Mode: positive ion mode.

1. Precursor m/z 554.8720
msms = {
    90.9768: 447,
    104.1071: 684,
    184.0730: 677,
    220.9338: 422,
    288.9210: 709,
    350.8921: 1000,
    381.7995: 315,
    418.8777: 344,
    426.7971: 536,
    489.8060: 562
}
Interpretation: Reads as inorganic or metal-containing ion. Retention time: 239 s. CE 25.

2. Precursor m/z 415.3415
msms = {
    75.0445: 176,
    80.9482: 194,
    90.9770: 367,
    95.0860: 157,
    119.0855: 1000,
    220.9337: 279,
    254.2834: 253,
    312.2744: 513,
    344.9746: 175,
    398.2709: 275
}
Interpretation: Low-mass fragments fit 119.0855 C9H11+, 95.0860 C7H11+, 75.0445 C3H7O2+. The spectrum may be mixed. Retention time: 240 s. CE 25.

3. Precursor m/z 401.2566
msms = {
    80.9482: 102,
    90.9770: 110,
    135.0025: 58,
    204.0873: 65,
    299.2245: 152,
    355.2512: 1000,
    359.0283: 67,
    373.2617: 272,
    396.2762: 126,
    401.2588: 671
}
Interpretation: Mass differences fit CO to 373.2617, CH2O2 to 355.2512. Retention time: 240 s. CE 25.

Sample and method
Sample origin: Homo sapiens
Instrument: ABI Sciex 6600 TripleTOF
This injection: strain: PLC/PRF/5 (PLC) hepatocellular carcinoma cell line; material: Cultured cells; genotype: wild type; chromatography: HILIC; ACQUITY UPLC BEH Amide (100 x 2.1mm,1.7um)
Dataset: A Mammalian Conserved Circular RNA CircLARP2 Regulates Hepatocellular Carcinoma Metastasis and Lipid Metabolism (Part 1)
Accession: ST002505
